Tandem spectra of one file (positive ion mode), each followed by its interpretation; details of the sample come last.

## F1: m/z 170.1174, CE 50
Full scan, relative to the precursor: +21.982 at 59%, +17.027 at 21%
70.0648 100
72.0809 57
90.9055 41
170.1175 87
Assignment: Ion C9H16NO2+, likely [M+H]+ of C9H15NO2; structure open. (p = 0.78). RT = 3.8 min.
Peak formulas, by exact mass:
m/z 70.0648 C4H8N+
m/z 72.0809 C4H10N+ (C5H6O2 lost)
m/z 170.1175 C9H16NO2+ precursor

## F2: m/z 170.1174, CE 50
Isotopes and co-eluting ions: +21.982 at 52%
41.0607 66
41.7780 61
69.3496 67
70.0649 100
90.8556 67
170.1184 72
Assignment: Ion C9H16NO2+, likely [M+H]+ of C9H15NO2; structure open. Much of the strong signal is not assigned to this ion. RT = 3.9 min

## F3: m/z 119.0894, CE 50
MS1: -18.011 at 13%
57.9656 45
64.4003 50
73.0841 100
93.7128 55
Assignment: Best ion formula, uncertain: C5H12NO2+. The selected precursor is its M+1 isotope peak. RT = 3.9 min

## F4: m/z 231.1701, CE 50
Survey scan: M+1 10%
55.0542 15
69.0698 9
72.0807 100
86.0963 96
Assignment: [M+H]+ of C11H22N2O3; a weak lead is ValylIsoleucine, CCC(C)C(NC(=O)C(N)C(C)C)C(=O)O or something close to it. (p = 0.55). RT = 4.0 min.
Peak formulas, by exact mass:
m/z 55.0542 C4H7+
m/z 69.0698 C5H9+
m/z 72.0807 C4H10N+
m/z 86.0963 C5H12N+

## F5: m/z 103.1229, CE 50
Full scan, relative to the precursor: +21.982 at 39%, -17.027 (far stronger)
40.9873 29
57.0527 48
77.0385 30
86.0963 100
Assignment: Ion C5H15N2+, likely [M+H]+ of C5H14N2; structure open. RT = 4.0 min

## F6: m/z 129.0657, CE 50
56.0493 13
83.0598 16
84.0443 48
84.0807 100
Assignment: Best ion formula, uncertain: C5H9N2O2+. This spectrum alone may not be enough to confirm it. Much of the strong signal is not assigned to this ion. The spectrum may be mixed. RT = 4.0 min

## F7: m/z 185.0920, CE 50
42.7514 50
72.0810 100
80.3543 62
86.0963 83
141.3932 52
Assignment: Ion C8H13N2O3+, likely [M+H]+ of C8H12N2O3; structure open. (p = 0.96) The spectrum may be mixed. RT = 4.1 min.
Peak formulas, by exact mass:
m/z 72.0810 C4H10N+
m/z 86.0963 C5H12N+ (C3HNO3 lost)

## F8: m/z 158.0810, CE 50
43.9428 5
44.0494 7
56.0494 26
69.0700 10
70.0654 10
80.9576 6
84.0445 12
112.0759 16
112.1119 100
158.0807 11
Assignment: Ion C7H12NO3+, likely [M+H]+ of C7H11NO3; structure open. The spectrum may be mixed. RT = 4.2 min

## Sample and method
Acquired on: Thermo Orbitrap Exploris 240
Run type: blank
Run details: material: Bacterial cells
Study: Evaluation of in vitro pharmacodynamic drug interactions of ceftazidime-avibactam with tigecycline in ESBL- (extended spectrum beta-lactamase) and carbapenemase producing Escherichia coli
